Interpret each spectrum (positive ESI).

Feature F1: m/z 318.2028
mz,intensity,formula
60.0449,85,C2H6NO+
70.0655,57,C4H8N+
72.0811,180,C4H10N+
86.0966,504,C5H12N+
87.0554,103,C3H7N2O+
128.1072,60,C7H14NO+ loss of C7H14N2O4
132.1021,136,C6H14NO2+ loss of C8H14N2O3
159.0767,242,C6H11N2O3+ loss of C8H17NO2
159.1130,424,C7H15N2O2+ loss of C7H13NO3
173.1286,999,C8H17N2O2+ loss of C6H11NO3
187.0717,79,C7H11N2O4+ loss of C7H17NO
187.1078,118,C8H15N2O3+ loss of C6H13NO2
201.1235,203,C9H17N2O3+ loss of C5H11NO2
205.1182,55,C8H17N2O4+ loss of C6H11NO
Assignment: [M+H]+ of C14H27N3O5; a weak lead is Ser-Val-Leu, CC(C)CC(NC(=O)C(NC(=O)C(N)CO)C(C)C)C(=O)O or something close to it. Likely class: Carboxylic acids and derivatives. Estimated probability 0.51. tR 1.6 min.
Chance of each structure for C14H27N3O5 [M+H]+: 0.20 Ser-Val-Ile, CCC(C)C(NC(=O)C(NC(=O)C(N)CO)C(C)C)C(=O)O; 0.15 Ser-Val-Leu, CC(C)CC(NC(=O)C(NC(=O)C(N)CO)C(C)C)C(=O)O; 0.07 Ser-Leu-Val, CC(C)CC(NC(=O)C(N)CO)C(=O)NC(C(=O)O)C(C)C; 0.58 something else

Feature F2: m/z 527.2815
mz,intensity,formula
70.0655,999,C4H8N+
72.0810,67,C4H10N+
84.0810,67,C5H10N+
86.0602,263,C4H8NO+
86.0965,206,C5H12N+
127.0866,687,C6H11N2O+
129.1023,109,C6H13N2O+
143.0815,114,C6H11N2O2+
143.1181,83,C7H15N2O+
155.0817,399,C7H11N2O2+
171.0767,279,C7H11N2O3+
187.1079,944,C8H15N2O3+
212.1039,42,C9H14N3O3+
240.1341,49,C11H18N3O3+
244.1296,140,C10H18N3O4+
268.1325,48,C17H18NO2+
325.1508,41,C14H21N4O5+
339.2031,56,
357.1774,565,C15H25N4O6+ loss of C8H14N2O2
527.2888,52,C23H39N6O8+ (precursor)
Assignment: C23H39N6O8+; most likely C23H38N6O8 as [M+H]+. No structure assigned. Estimated probability 0.86. tR 1.5 min.

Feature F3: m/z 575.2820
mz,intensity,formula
70.0655,999,C4H8N+
86.0966,59,C5H12N+
98.0600,56,C5H8NO+
115.0867,51,C5H11N2O+
120.0809,300,C8H10N+
129.1023,50,C6H13N2O+
147.0764,50,C5H11N2O3+
217.1341,261,C13H17N2O+
226.1191,98,C10H16N3O3+
245.1285,143,C14H17N2O2+
331.1617,115,C13H23N4O6+
428.2149,50,C18H30N5O7+ loss of C9H9NO
Assignment: [M+H]+ of C27H38N6O8; probably NC(=O)CCC(NC(=O)C1CCCN1C(=O)C1CCCN1C(=O)C(N)Cc1ccccc1)C(=O)NC(CO)C(=O)O or a near isomer. Estimated probability 0.73. tR 1.5 min.
Chance of each structure for C27H38N6O8 [M+H]+: 0.73 NC(=O)CCC(NC(=O)C1CCCN1C(=O)C1CCCN1C(=O)C(N)Cc1ccccc1)C(=O)NC(CO)C(=O)O; 0.27 something else

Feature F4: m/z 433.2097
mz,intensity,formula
70.0655,172,C4H8N+
72.0812,64,C4H10N+
86.0966,129,C5H12N+
116.0707,51,C5H10NO2+
127.0867,62,C6H11N2O+
146.0601,190,C9H8NO+
188.0708,999,C11H10NO2+
205.0974,293,C11H13N2O2+
286.1514,81,
Assignment: [M+H]+ of C21H28N4O6; a weak lead is CCC(C)C(N)C(=O)NC(CC(=O)O)C(=O)NC(Cc1c[nH]c2ccccc12)C(=O)O or something close to it. This scan alone may not settle the call. Estimated probability 0.50. tR 1.5 min.

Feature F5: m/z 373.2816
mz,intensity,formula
70.0655,174,C4H8N+
72.0812,47,C4H10N+
84.0809,194,C5H10N+
86.0966,278,C5H12N+
116.0706,75,C5H10NO2+
127.0869,51,C6H11N2O+
129.1023,999,C6H13N2O+
147.1131,50,C6H15N2O2+
242.1867,137,C12H24N3O2+ loss of C6H13NO2
260.1977,132,C12H26N3O3+ loss of C6H11NO
373.2816,107,C18H37N4O4+ (precursor)
Assignment: [M+H]+ of C18H36N4O4; a weak lead is Lys-Ile-Leu, CCC(C)C(NC(=O)C(N)CCCCN)C(=O)NC(CC(C)C)C(=O)O or something close to it. Estimated probability 0.52. tR 1.6 min.

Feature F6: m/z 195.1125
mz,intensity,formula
70.0655,358,C4H8N+ loss of C6H7NO2
89.0598,38,
98.0601,106,C5H8NO+ loss of C5H7NO
166.9955,29,
195.1129,999,C10H15N2O2+ (precursor)
Assignment: [M+H]+ of C10H14N2O2; a weak lead is O=C1C2CCCN2C(=O)C2CCCN12 or something close to it. Estimated probability 0.63. tR 1.6 min.
Chance of each structure for C10H14N2O2 [M+H]+: 0.63 O=C1C2CCCN2C(=O)C2CCCN12; 0.04 C=CCC1NC(=O)C2CCCN2C1=O; 0.33 something else

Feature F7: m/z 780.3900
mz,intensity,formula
70.0655,999,C4H8N+
86.0601,45,C4H8NO+
127.0867,891,C6H11N2O+
155.0817,345,C7H11N2O2+
169.1339,183,C9H17N2O+
171.0767,104,C7H11N2O3+
181.1341,49,C10H17N2O+
203.1029,51,C8H15N2O4+
250.1196,70,C12H16N3O3+
254.1514,62,
260.1237,66,C10H18N3O5+
268.1292,101,C12H18N3O4+
642.1778,45,
Assignment: Tentative composition C34H54N9O12+. Likely class: Polypeptides. Estimated probability 0.89. tR 1.6 min.

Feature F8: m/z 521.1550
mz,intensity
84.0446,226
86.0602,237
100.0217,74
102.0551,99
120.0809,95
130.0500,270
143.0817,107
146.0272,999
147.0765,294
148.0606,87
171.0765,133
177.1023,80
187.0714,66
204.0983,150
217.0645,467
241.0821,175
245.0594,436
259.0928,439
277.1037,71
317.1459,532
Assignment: Low-mass fragments fit 171.0765 C7H11N2O3+, 147.0765 C5H11N2O3+, 143.0817 C6H11N2O2+, 130.0500 C5H8NO3+, 120.0809 C8H10N+, 102.0551 C4H8NO2+, 86.0602 C4H8NO+, 84.0446 C4H6NO+. No confident formula. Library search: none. tR 1.6 min.

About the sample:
Species: Bacteroides thetaiotaomicron
Instrument: Q Exactive
Preparation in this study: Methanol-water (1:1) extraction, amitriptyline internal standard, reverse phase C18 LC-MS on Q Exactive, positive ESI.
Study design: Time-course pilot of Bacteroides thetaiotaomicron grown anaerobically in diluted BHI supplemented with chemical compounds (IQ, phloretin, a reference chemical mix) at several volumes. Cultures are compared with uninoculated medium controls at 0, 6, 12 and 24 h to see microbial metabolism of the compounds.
This injection: strain: VPI-5482; material: culture supernatant; treatment: IQ; dose: 50 uL; setting: anaerobic; time: 12 h; medium: diluted BHI; extract: methanol-water (1:1); method: C18 reverse phase, positive ESI, Q Exactive
Title: Bacteroides thetaiotaomicron
Repository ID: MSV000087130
